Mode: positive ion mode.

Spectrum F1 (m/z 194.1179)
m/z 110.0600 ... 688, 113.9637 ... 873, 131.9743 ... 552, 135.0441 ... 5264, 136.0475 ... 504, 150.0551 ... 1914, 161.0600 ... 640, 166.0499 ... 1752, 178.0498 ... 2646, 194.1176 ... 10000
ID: Likely formula C11H15NO2 ([M+H]+, ion C11H16NO2+). (p = 0.71). Retention 162 s.
Peak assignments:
  194.1176: precursor
  150.0551: C8H8NO2+
  135.0441: C8H7O2+
  110.0600: C6H8NO+

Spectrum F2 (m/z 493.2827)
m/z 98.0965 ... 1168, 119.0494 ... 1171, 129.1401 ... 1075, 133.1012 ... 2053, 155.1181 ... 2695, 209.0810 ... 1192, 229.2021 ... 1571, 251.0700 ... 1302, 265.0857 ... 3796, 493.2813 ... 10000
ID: Tentatively O=C1C2c3cc(ccc3OC2c2ccc(O)cc2)C2CC(O)=NCCCN1CCCCNCCCN2 or a related isomer (C28H36N4O4, [M+H]+). This scan alone may not settle the call. (p = 0.51). Retention 163 s.
Peak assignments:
  493.2813: precursor
  265.0857: C17H13O3+
  251.0700: C16H11O3+
  229.2021: C11H25N4O+
  209.0810: C11H13O4+
  155.1181: C8H15N2O+
  133.1012: C10H13+
  119.0494: C8H7O+
  98.0965: C6H12N+
Ranked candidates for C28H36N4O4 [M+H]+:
  O=C1C2c3cc(ccc3OC2c2ccc(O)cc2)C2CC(O)=NCCCN1CCCCNCCCN2, p=0.30
  O=C1CC2NCCCCNCCCN(CCCN1)C(=O)C1c3cc2ccc3OC1c1ccc(O)cc1, p=0.07
  O=C1CC2NCCCNCCCCN(CCCN1)C(=O)C=Cc1ccc(O)c(c1)Oc1ccc2cc1, p=0.06
  O=C1CC2NCCCNCCCCN(CCCN1)C(=O)C1c3c(cccc32)OC1c1ccc(O)cc1, p=0.05
  none of these, p=0.52

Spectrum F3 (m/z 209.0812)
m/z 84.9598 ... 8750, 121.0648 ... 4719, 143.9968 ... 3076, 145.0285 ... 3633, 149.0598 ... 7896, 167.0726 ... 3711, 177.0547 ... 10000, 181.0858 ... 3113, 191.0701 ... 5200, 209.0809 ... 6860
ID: [M+H]+ of C11H12O4; probably Sinapaldehyde, COc1cc(C=CC=O)cc(OC)c1O or a near isomer. (p = 0.82). Retention 163 s.
Peak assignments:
  209.0809: precursor
  191.0701: C11H11O3+
  181.0858: C10H13O3+
  177.0547: C10H9O3+
  149.0598: C9H9O2+
  145.0285: C9H5O2+
  121.0648: C8H9O+
Ranked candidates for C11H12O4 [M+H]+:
  Sinapaldehyde, COc1cc(C=CC=O)cc(OC)c1O, p=0.48
  COc1cc(C2(C=O)CC2)cc(O)c1O, p=0.08
  none of these, p=0.44

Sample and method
Source: Zea mays with Bacillus subtilis
Acquired on: Q-Exactive
Preparation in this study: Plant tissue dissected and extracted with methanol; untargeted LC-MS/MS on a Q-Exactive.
Material: corn plant tissue
Extract: methanol
Treatment: Bacillus subtilis inoculation
Dataset: Corn-Bacillus Interaction V
